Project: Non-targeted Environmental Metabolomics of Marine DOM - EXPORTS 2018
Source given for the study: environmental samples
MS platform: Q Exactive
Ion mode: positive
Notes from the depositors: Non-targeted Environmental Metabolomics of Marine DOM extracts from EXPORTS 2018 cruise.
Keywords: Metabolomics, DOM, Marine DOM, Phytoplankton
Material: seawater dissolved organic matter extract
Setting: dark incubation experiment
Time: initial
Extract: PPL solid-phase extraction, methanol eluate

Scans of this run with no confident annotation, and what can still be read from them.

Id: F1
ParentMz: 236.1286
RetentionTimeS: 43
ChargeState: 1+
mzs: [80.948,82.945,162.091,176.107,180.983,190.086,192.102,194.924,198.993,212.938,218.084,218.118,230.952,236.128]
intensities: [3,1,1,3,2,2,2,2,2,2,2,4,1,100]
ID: Ion formula probably C13H18NO3+. This scan alone may not settle the call.

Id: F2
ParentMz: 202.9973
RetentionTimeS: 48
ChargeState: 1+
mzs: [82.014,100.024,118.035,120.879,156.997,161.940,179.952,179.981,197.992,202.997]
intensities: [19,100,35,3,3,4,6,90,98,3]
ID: Likely magnesium adduct ion: MgC4H7N2O4S+.

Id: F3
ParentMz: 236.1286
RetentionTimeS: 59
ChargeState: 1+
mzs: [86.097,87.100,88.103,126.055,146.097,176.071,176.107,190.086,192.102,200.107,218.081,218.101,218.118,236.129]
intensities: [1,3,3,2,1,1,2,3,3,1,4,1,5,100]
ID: Ion formula probably C13H18NO3+.
Annotated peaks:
86.097: C5H12N+
126.055: C6H8NO2+
146.097: C10H12N+ loss of C3H6O3
176.071: C10H10NO2+ loss of C3H8O
176.107: C11H14NO+ loss of C2H4O2
190.086: C11H12NO2+ loss of C2H6O
192.102: C11H14NO2+ loss of C2H4O
200.107: C13H14NO+ loss of 2 H2O
218.118: C13H16NO2+ loss of H2O
236.129: C13H18NO3+ (precursor)

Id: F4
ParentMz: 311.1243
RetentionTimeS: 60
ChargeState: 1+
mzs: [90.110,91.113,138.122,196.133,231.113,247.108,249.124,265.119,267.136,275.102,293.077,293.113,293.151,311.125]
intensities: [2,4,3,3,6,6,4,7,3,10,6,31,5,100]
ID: C14H19N2O6+; most likely C14H18N2O6 as [M+H]+. No structure assigned.
Annotated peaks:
196.133: C11H18NO2+
231.113: C13H15N2O2+ loss of CH4O4
247.108: C13H15N2O3+ loss of CH2O2 + H2O
249.124: C13H17N2O3+ loss of CH2O3
265.119: C13H17N2O4+ loss of CH2O2
275.102: C14H15N2O4+ loss of 2 H2O
293.113: C14H17N2O5+ loss of H2O
311.125: C14H19N2O6+ (precursor)

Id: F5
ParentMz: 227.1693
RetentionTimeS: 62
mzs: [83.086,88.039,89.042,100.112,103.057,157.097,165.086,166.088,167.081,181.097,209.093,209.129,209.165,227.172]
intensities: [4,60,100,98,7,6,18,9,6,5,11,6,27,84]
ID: Formula: undetermined. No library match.

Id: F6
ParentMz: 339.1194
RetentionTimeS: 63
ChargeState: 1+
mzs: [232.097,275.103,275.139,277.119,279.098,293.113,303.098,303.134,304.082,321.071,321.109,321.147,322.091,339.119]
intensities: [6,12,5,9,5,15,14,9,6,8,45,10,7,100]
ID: C15H19N2O7+; most likely C15H18N2O7 as [M+H]+. No structure assigned.
Annotated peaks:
232.097: C13H14NO3+
275.103: C14H15N2O4+ loss of CH2O2 + H2O
277.119: C14H17N2O4+ loss of CH2O3
279.098: C13H15N2O5+ loss of C2H4O2
293.113: C14H17N2O5+ loss of CH2O2
303.098: C15H15N2O5+ loss of 2 H2O
304.082: C15H14NO6+ loss of H2O + NH3
321.109: C15H17N2O6+ loss of H2O
339.119: C15H19N2O7+ (precursor)

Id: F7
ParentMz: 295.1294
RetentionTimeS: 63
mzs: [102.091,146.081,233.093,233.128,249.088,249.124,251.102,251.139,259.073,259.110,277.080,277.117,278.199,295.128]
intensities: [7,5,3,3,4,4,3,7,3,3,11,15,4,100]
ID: The ion is C14H19N2O5+.

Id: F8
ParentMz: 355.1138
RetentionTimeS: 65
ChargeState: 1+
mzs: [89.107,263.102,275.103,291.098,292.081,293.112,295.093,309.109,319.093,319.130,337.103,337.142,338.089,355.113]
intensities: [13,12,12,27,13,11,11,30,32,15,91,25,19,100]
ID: C15H19N2O8+; most likely C15H18N2O8 as [M+H]+. No structure assigned.
Annotated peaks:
89.107: C4H13N2+
263.102: C13H15N2O4+ loss of C2H4O4
275.103: C14H15N2O4+ loss of CH4O4
291.098: C14H15N2O5+ loss of CH2O2 + H2O
292.081: C14H14NO6+ loss of CH5NO2
295.093: C13H15N2O6+ loss of C2H4O2
319.093: C15H15N2O6+ loss of 2 H2O
337.103: C15H17N2O7+ loss of H2O
355.113: C15H19N2O8+ (precursor)
